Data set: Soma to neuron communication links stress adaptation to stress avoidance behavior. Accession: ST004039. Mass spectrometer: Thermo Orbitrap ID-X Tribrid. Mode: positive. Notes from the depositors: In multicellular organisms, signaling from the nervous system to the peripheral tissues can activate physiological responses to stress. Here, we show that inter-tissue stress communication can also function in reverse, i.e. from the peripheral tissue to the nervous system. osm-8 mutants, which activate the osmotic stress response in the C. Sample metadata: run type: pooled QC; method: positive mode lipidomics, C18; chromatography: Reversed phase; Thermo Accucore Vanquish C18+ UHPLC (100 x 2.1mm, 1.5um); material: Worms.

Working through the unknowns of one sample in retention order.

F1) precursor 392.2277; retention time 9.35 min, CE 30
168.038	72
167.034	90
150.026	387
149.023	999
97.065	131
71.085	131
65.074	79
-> [M+NH4]+ of C18H30O8; a weak lead is CCC=CCC1C(CC(=O)O)CCC1OC1OC(CO)C(O)C(O)C1O or something close to it. This spectrum alone may not be enough to confirm it. The spectrum may be mixed.
Peak assignments: 71.085 C5H11+; 97.065 C6H9O+; 149.023 C8H5O3+; 167.034 C8H7O4+
Candidates for C18H30O8 [M+NH4]+, with the chance of each: CCC=CCC1C(CC(=O)O)CCC1OC1OC(CO)C(O)C(O)C1O (27%); CCC=CCC1CCC(OC2OC(CO)C(O)C(O)C2O)C1CC(=O)O (4%); not listed (69%)

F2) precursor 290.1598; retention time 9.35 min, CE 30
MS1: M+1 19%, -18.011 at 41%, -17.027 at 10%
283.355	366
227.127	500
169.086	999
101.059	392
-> Best ion formula, uncertain: C13H24NO6+.
Peak assignments: 101.059 C5H9O2+ (C8H15NO4 lost); 169.086 C9H13O3+ (C4H11NO3 lost); 227.127 C12H19O4+ (CH5NO2 lost)
Candidates for C13H23NO6 [M+H]+, with the chance of each: diethyl 2-[(2S)-4-methyl-1-nitropentan-2-yl]propanedioate, CCOC(=O)C(C(=O)OCC)C(CC(C)C)C[N+](=O)[O-] (26%); not listed (74%)

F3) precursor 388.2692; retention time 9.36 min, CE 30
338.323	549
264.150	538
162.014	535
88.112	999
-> Ion formula C20H38NO6+; adduct and structure open. This ion alone may not settle the call. Some main peaks are unassigned, so the spectrum may be mixed. The spectrum may be mixed.

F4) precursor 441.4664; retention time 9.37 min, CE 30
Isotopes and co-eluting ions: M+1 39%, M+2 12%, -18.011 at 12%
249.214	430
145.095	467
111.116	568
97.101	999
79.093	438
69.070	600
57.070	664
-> Best ion formula, uncertain: C29H61O2+. This scan alone may not settle the call.
Peak assignments: 57.070 C4H9+; 69.070 C5H9+; 97.101 C7H13+; 111.116 C8H15+
Candidates for C29H60O2 [M+H]+, with the chance of each: Erythro-6,8-nonacosanediol, CCCCCCCCCCCCCCCCCCCCCC(O)CC(O)CCCCC (13%); nonacosane-1,10-diol, CCCCCCCCCCCCCCCCCCCC(O)CCCCCCCCCO (7%); not listed (80%)

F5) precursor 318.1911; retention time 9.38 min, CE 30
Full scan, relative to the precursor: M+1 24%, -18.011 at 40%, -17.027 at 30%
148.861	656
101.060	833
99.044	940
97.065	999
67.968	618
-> Best ion formula, uncertain: C15H28NO6+. This scan alone may not settle the call.
Peak assignments: 97.065 C6H9O+; 99.044 C5H7O2+; 101.060 C5H9O2+

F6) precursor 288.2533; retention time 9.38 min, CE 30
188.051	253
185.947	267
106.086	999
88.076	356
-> [M+H]+ of C16H33NO3; a weak lead is Lauryl diethanolamide, CCCCCCCCCCCC(=O)N(CCO)CCO or something close to it. The spectrum may be mixed.
Peak assignments: 88.076 C4H10NO+; 106.086 C4H12NO2+ (C12H22O lost)
Candidates for C16H33NO3 [M+H]+, with the chance of each: Lauryl diethanolamide, CCCCCCCCCCCC(=O)N(CCO)CCO (32%); not listed (68%)

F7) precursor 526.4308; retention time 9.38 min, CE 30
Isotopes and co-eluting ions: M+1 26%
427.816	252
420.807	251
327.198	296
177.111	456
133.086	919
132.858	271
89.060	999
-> Likely formula C27H56O8 ([M+NH4]+, ion C27H60NO8+). This scan alone may not settle the call.
Candidates for C27H56O8 [M+NH4]+, with the chance of each: CCCCCCCCCCCCCOCCOCCOCCOCCOCCOCCOCCO (21%); CCCCCCCCCCCC(C)OCCOCCOCCOCCOCCOCCOCCO (in silico) (5%); not listed (74%)

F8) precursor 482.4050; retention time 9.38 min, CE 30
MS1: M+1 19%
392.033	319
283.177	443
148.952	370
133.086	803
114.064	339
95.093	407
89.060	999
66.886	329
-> Ion formula C25H56NO7+; adduct and structure open. This scan alone may not settle the call.

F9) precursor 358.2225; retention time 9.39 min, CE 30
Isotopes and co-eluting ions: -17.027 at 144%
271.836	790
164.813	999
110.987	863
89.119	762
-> Best ion formula, uncertain: C18H32NO6+. This ion alone may not settle the call. Some main peaks are unassigned, so the spectrum may be mixed.

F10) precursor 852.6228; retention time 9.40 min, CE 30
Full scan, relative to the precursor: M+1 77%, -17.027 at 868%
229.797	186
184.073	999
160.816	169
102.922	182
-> Best ion formula, uncertain: C47H87N3O8P+. This ion alone may not settle the call.
Peak assignments: 184.073 C5H15NO4P+

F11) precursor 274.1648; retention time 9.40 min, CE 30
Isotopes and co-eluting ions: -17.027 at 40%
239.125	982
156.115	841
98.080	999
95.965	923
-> Ion formula C13H24NO5+; adduct and structure open. This scan alone may not settle the call.

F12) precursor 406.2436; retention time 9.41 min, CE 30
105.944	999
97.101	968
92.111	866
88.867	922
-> Best ion formula, uncertain: C19H36NO8+. This scan alone may not settle the call. Some main peaks are unassigned, so the spectrum may be mixed. The spectrum may be mixed.

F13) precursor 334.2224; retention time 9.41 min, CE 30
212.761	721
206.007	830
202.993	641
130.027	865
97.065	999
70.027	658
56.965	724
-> Ion formula C16H32NO6+; adduct and structure open. This scan alone may not settle the call. Some main peaks are unassigned, so the spectrum may be mixed. The spectrum may be mixed.

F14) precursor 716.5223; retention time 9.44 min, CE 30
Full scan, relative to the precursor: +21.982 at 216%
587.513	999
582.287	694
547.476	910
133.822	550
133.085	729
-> Best ion formula, uncertain: C39H75NO8P+.

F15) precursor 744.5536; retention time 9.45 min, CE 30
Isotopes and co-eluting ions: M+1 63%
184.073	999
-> Likely formula C41H78NO8P ([M+H]+, ion C41H79NO8P+). Likely class: Glycerophospholipids.
Peak assignments: 184.073 C5H15NO4P+

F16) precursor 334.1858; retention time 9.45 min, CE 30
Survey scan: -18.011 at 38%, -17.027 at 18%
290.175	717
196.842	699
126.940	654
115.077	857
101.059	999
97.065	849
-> Ion formula C15H28NO7+; adduct and structure open. This scan alone may not settle the call.

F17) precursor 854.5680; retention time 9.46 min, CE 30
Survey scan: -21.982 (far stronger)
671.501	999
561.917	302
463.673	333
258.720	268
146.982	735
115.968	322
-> Likely formula C48H82NO8P ([M+Na]+, ion C48H82NNaO8P+). Likely class: Glycerophospholipids. This scan alone may not settle the call.
Peak assignments: 146.982 C2H5NaO4P+

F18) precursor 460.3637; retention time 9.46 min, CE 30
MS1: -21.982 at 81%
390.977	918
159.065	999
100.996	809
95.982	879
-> Best ion formula, uncertain: C25H50NO6+. This scan alone may not settle the call. Some main peaks are unassigned, so the spectrum may be mixed.

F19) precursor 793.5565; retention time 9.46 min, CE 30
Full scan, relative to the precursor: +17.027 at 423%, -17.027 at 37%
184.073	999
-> Likely formula C45H78NO8P ([M+H]+, ion C45H79NO8P+). Likely class: Glycerophospholipids. What was isolated is the M+1 isotope of that ion.

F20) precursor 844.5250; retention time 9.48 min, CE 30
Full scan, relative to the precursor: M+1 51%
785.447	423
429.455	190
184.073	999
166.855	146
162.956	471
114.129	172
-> Probably PC 38:6, C46H80NO8P, as [M+K]+. This ion alone may not settle the call.
Peak assignments: 162.956 C2H5KO4P+

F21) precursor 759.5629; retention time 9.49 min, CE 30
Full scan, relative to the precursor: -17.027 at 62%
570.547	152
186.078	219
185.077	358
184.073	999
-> Best ion formula, uncertain: C41H80N2O8P+. This ion alone may not settle the call.
Peak assignments: 184.073 C5H15NO4P+

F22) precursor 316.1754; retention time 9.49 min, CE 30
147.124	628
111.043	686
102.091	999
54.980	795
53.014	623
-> Best ion formula, uncertain: C15H26NO6+. This scan alone may not settle the call.
Peak assignments: 102.091 C5H12NO+; 111.043 C6H7O2+

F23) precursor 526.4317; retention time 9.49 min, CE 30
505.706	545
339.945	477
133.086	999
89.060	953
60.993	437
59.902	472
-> Best ion formula, uncertain: C27H60NO8+. Likely class: Organooxygen compounds. This scan alone may not settle the call.
Candidates for C27H56O8 [M+NH4]+, with the chance of each: CCCCCCCCCCCCCOCCOCCOCCOCCOCCOCCOCCO (13%); not listed (87%)

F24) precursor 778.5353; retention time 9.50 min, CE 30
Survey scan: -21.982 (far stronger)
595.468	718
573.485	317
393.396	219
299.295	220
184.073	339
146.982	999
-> Best ion formula, uncertain: C42H78NNaO8P+.
Peak assignments: 146.982 C2H5NaO4P+

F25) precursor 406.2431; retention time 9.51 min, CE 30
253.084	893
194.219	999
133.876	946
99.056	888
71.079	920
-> Best ion formula, uncertain: C19H36NO8+. This scan alone may not settle the call. Some main peaks are unassigned, so the spectrum may be mixed.

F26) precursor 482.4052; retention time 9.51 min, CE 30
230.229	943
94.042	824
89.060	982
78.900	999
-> Ion formula C25H56NO7+; adduct and structure open. This scan alone may not settle the call. Some main peaks are unassigned, so the spectrum may be mixed.

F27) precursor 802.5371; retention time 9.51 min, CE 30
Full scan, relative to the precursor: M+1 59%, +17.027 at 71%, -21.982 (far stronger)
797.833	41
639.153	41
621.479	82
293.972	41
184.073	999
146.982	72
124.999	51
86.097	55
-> Best ion formula, uncertain: C44H78NNaO8P+. Likely class: Glycerophospholipids. This ion alone may not settle the call.
Peak assignments: 86.097 C5H12N+; 146.982 C2H5NaO4P+

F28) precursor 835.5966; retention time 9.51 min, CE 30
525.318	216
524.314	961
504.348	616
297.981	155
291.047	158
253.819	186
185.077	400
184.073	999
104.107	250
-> Likely formula C47H80NO8P ([M+NH4]+, ion C47H84N2O8P+).
Peak assignments: 104.107 C5H14NO+; 184.073 C5H15NO4P+; 504.348 C29H49N2O3P+•; 524.314 C28H47NO6P+

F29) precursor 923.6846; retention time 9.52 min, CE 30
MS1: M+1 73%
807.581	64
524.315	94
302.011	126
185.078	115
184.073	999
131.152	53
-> Probably PC 44:6;O, C52H92NO9P, as [M+NH4]+. This scan alone may not settle the call.
Peak assignments: 184.073 C5H15NO4P+; 807.581 C49H80N2O5P+ (C3H16O4 lost)

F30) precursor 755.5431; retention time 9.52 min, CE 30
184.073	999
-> Best ion formula, uncertain: C42H77NO8P+. What was isolated is the M+1 isotope of that ion.
